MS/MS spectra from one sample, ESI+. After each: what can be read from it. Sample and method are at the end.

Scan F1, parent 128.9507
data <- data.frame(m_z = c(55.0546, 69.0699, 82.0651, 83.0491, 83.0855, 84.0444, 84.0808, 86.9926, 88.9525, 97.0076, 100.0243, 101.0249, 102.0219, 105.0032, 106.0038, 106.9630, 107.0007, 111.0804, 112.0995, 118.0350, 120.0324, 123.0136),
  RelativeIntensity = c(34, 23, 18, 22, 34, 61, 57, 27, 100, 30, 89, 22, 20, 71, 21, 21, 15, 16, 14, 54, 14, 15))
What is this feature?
No confident match or formula. Eluted at 14 s.

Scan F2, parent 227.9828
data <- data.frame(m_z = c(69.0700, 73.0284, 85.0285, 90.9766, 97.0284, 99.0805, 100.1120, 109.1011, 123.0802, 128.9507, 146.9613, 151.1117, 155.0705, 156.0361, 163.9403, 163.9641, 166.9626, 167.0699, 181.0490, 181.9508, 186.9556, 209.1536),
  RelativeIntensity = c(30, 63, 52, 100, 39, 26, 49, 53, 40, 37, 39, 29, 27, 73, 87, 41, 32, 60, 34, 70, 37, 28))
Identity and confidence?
Probably not a sample metabolite as such: iron adduct ion, FeC6H8N2O4+. A better scan would help confirm this. Estimated probability 0.85. Eluted at 14 s.

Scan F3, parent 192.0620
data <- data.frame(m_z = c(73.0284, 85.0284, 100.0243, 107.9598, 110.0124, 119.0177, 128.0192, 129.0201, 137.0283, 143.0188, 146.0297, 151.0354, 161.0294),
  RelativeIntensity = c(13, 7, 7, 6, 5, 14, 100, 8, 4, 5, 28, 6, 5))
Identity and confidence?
By mass alone: 85.0284 C4H5O2+, 73.0284 C3H5O2+. Eluted at 14 s.

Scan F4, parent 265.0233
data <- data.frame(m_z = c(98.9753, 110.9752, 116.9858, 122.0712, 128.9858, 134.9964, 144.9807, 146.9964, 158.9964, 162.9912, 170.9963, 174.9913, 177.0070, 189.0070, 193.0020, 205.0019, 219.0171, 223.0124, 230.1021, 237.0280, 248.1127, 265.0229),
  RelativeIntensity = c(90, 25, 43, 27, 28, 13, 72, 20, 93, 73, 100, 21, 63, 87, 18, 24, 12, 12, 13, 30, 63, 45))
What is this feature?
Probably not a sample metabolite as such: calcium adduct ion, CaC7H13O8+. Estimated probability 0.97. Eluted at 15 s.

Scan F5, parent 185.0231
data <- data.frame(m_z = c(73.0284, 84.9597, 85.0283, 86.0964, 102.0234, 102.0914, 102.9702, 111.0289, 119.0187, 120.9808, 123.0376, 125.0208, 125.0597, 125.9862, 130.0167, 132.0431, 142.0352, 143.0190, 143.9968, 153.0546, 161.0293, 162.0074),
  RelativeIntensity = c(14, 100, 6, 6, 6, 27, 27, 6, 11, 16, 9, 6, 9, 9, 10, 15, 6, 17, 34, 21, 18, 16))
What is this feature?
Probably not a sample metabolite as such: calcium adduct ion, CaC5H9N2O3+. Estimated probability 0.72. Eluted at 16 s.

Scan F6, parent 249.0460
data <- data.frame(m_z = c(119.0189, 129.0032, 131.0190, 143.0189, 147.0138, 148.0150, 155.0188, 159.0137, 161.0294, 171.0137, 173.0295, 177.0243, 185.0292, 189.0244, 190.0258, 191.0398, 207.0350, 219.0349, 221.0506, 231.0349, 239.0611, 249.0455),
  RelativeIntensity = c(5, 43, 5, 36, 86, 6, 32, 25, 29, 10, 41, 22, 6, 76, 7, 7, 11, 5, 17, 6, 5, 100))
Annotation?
Losses from the precursor: CO to 221.0506, C2H2O to 207.0350, C2H4O2 to 189.0244. Eluted at 16 s.

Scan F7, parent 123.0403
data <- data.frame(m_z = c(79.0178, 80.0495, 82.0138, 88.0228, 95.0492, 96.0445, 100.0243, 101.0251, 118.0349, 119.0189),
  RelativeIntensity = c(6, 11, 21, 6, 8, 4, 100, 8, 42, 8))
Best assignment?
Probably not a sample metabolite as such: magnesium adduct ion, MgC4H7N2O+. Estimated probability 0.92. Eluted at 16 s.

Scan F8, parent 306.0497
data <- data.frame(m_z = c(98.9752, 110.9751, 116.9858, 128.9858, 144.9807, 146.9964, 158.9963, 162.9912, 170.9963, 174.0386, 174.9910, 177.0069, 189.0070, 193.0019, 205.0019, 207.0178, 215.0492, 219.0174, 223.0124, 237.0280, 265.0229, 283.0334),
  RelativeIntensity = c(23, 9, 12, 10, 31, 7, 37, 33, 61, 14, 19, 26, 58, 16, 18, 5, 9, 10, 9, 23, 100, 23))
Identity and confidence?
Likely metal adduct ion. Estimated probability 0.81. Eluted at 17 s.

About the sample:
Source given for the study: built environment
Instrument: Q Exactive
Study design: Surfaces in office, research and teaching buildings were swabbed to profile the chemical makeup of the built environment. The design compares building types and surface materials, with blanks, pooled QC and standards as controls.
Material: plastic surface swab
Extract: 50% ethanol
Setting: office building
Surface location: elevator_callButton
Method: C18 positive ESI Q Exactive Plus
Title: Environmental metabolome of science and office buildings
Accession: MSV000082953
